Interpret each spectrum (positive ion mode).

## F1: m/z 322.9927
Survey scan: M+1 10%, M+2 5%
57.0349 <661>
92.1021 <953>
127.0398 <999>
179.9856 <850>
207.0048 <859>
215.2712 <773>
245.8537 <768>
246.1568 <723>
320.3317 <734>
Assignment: Best ion formula, uncertain: C6H13O11P2+. A better scan would help confirm this. Much of the strong signal is not assigned to this ion. Retention time: 9 s. CE 30.

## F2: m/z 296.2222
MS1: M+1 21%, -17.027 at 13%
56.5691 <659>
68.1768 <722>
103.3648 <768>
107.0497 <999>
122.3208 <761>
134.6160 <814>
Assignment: Best ion formula, uncertain: C17H30NO3+. A better scan would help confirm this. Much of the strong signal is not assigned to this ion. Retention time: 9 s. CE 30.

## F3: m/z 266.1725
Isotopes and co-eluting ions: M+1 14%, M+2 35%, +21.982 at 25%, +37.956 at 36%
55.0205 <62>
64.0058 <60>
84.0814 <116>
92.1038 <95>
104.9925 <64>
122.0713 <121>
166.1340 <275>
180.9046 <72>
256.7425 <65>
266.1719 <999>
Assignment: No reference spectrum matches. Formula: undetermined. Retention time: 21 s. CE 30.

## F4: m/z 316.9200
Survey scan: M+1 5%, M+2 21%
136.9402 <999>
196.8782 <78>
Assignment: Likely inorganic or metal-containing ion. Retention time: 22 s. CE 30.

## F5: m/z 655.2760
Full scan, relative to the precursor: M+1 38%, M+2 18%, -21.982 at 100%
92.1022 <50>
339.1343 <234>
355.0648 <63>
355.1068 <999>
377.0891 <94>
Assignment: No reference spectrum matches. Tentative formulas, best first: C31H44N4NaO8S+ (score 0.08, explains 78%). Retention time: 39 s. CE 30.

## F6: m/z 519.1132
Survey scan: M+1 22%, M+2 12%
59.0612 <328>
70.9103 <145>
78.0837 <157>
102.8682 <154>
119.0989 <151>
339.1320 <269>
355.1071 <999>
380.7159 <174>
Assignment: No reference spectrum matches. Tentative formulas, best first: C16H29N2O13P2+ (score 0.09, explains 61%). Retention time: 40 s. CE 30.

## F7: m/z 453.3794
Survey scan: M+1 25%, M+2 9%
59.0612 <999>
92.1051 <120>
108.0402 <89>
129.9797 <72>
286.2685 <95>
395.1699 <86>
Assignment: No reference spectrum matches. Tentative formulas, best first: C25H49N4O3+ (score 0.09, explains 52%). Retention time: 41 s. CE 30.

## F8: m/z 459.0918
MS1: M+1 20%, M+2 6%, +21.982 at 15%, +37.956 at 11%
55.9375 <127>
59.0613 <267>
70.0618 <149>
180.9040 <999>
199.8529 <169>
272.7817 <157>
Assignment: Likely inorganic or metal-containing ion. Retention time: 41 s. CE 30.

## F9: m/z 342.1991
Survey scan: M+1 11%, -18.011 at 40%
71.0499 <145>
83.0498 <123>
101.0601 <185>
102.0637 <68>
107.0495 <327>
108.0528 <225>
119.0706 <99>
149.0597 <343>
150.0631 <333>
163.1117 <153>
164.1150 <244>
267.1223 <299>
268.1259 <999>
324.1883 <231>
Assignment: Ion formula C18H29O6+; adduct and structure open. The selected precursor is its M+1 isotope peak. Retention time: 44 s. CE 30.

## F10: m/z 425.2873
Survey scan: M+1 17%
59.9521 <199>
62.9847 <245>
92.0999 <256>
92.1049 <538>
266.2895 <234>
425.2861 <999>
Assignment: Best ion formula, uncertain: C22H42NaO6+. Another ion of the same compound would help confirm this. Retention time: 56 s. CE 30.

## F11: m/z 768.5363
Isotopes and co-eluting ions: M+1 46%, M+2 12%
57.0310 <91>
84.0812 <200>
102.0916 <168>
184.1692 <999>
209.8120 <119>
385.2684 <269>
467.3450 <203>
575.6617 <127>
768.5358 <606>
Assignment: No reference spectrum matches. Formula: undetermined. Retention time: 57 s. CE 30.

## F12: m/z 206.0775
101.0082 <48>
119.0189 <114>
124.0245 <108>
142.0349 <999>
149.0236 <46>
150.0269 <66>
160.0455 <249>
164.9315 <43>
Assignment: Likely magnesium adduct ion: MgC8H12N3O2+. The spectrum may be mixed. Retention time: 59 s. CE 30.

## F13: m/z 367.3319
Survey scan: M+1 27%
58.0659 <215> = C3H8N+
84.0809 <174> = C5H10N+
92.1034 <283>
210.1852 <999> = C13H24NO+
269.2586 <367> = C16H33N2O+ (loss of C6H10O)
367.3326 <243> = C22H43N2O2+ (precursor)
Assignment: Best ion formula, uncertain: C22H43N2O2+. Retention time: 62 s. CE 30.

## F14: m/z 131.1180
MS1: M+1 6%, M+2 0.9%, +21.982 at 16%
58.0658 <12> = C3H8N+ (loss of C3H7NO)
70.0657 <18> = C4H8N+ (loss of C2H7NO)
72.9435 <7>
84.0815 <13> = C5H10N+ (loss of CH5NO)
88.0762 <61> = C4H10NO+ (loss of C2H5N)
111.8960 <8>
113.1076 <21> = C6H13N2+ (loss of H2O)
131.1179 <999> = C6H15N2O+ (precursor)
Assignment: [M+H]+ of C6H14N2O; probably 1-Piperazineethanol, OCCN1CCNCC1 or a near isomer. Retention time: 64 s. CE 30.
Candidates for C6H14N2O [M+H]+, with the chance of each: 1-Piperazineethanol, OCCN1CCNCC1, p=43%; none of these, p=57%

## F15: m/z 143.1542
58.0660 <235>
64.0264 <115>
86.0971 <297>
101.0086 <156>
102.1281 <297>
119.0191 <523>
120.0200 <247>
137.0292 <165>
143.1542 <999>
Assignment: Best ion formula, uncertain: C8H19N2+. The spectrum may be mixed. Retention time: 72 s. CE 30.

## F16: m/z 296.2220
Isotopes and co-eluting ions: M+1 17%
59.9643 <259>
90.9307 <310>
92.1028 <999>
107.0496 <804> = C7H7O+
149.0594 <615> = C9H9O2+
167.0699 <462> = C9H11O3+
203.1655 <288> = C11H23O3+ (loss of C6H7N)
290.0527 <293>
Assignment: Best ion formula, uncertain: C17H30NO3+. Retention time: 95 s. CE 30.

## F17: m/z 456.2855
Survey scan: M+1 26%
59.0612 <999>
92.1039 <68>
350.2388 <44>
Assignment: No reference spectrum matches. Tentative formulas, best first: C26H38N3O4+ (score 0.11, explains 54%). Retention time: 99 s. CE 30.

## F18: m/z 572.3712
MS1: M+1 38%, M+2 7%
92.1024 <672>
104.1074 <899> = C5H14NO+
184.0732 <999> = C5H15NO4P+
484.4246 <242>
Assignment: Best ion formula, uncertain: C30H55NO7P+. Retention time: 109 s. CE 30.

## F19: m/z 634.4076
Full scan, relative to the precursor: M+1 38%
59.0613 <61>
86.0975 <54> = C5H12N+
110.0152 <55>
124.1276 <55>
184.0733 <999> = C5H15NO4P+
187.8321 <65>
439.2179 <71>
Assignment: Likely the lipid PS 26:0 (C32H62NO10P, [M+H-H2O]+). Retention time: 111 s. CE 30.

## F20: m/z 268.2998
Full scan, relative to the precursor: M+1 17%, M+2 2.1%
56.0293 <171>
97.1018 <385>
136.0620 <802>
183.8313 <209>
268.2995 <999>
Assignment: Ion formula C18H38N+; adduct and structure open. Possibly formed in the source. Retention time: 112 s. CE 30.

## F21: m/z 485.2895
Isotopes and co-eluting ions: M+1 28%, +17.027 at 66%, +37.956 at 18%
59.0611 <82>
91.0546 <106> = C7H7+ benzyl/tropylium
92.1030 <79>
133.1011 <999> = C10H13+
135.0809 <45> = C9H11O+
149.0964 <58> = C10H13O+
209.1166 <57>
Assignment: Likely CCCc1ccc(C2OC(C(O)CO)C3OC(c4ccc(CCC)cc4)OC(CCC)C3O2)cc1 (C29H40O6, [M+H]+). Retention time: 115 s. CE 30.
Candidates for C29H40O6 [M+H]+, with the chance of each: CCCc1ccc(C2OC(C(O)CO)C3OC(c4ccc(CCC)cc4)OC(CCC)C3O2)cc1, p=79%; none of these, p=21%

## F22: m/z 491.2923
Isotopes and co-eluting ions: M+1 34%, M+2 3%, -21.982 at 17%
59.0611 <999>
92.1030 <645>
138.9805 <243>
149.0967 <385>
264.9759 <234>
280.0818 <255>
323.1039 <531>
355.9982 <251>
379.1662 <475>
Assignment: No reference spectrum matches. Formula: undetermined. Retention time: 115 s. CE 30.

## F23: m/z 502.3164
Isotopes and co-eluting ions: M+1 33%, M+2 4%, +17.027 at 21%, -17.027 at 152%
85.0287 <115> = C4H5O2+
85.0654 <147> = C5H9O+
89.0395 <132> = C7H5+
96.9988 <154>
133.1010 <999> = C10H13+
149.0957 <293> = C10H13O+
182.1288 <125>
225.2728 <117>
228.7432 <143>
274.9235 <166>
421.6799 <143>
427.2726 <133> = C26H37NO4+•
494.9677 <147>
500.4304 <158>
Assignment: Likely CCCc1ccc(C2OC(C(O)CO)C3OC(c4ccc(CCC)cc4)OC(CCC)C3O2)cc1 (C29H40O6, [M+NH4]+). Retention time: 115 s. CE 30.
Candidates for C29H40O6 [M+NH4]+, with the chance of each: CCCc1ccc(C2OC(C(O)CO)C3OC(c4ccc(CCC)cc4)OC(CCC)C3O2)cc1, p=71%; none of these, p=29%

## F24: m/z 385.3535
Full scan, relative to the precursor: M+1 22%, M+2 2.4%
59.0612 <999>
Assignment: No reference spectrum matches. Tentative formulas, best first: C21H45N4O2+ (score 0.12, explains 69%). Retention time: 116 s. CE 30.

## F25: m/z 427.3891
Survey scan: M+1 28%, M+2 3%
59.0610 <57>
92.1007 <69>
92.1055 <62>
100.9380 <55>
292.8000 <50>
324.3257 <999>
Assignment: Ion formula C25H51N2O3+; adduct and structure open. Retention time: 120 s. CE 30.

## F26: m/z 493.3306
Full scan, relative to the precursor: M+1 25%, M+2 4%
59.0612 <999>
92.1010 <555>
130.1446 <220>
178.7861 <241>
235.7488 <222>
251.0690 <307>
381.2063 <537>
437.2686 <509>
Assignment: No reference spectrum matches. Formula: undetermined. Mass differences fit C4H8 to 437.2686. Retention time: 120 s. CE 30.

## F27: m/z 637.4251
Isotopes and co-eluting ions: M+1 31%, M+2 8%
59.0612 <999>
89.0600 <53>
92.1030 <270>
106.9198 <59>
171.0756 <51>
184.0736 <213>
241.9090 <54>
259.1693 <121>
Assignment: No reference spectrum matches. Formula: undetermined. Retention time: 121 s. CE 30.

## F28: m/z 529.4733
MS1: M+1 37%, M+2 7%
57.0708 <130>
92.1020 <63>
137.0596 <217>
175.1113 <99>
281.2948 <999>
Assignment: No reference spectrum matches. Tentative formulas, best first: C34H61N2O2+ (score 0.56, explains 51%). The first would be C34H60N2O2 as [M+H]+. Assuming C34H61N2O2+: peaks explained: 281.2948 C18H37N2+, 175.1113 C12H15O+, 137.0596 C8H9O2+, 57.0708 C4H9+. Retention time: 129 s. CE 30.

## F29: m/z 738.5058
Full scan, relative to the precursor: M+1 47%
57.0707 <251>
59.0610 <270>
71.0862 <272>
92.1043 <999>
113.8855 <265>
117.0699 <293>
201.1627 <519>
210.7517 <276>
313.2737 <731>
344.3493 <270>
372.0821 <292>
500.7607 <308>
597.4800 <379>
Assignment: Best ion formula, uncertain: C41H73NO8P+. Retention time: 153 s. CE 30.

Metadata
Sample origin: Homo sapiens
Acquired on: Thermo Q Exactive Orbitrap
Extract: MeOH:MeCN:H2O (5:3:2)
Material: cultured CD34+-derived reticulocytes
Method: lipidomics, positive mode
Title: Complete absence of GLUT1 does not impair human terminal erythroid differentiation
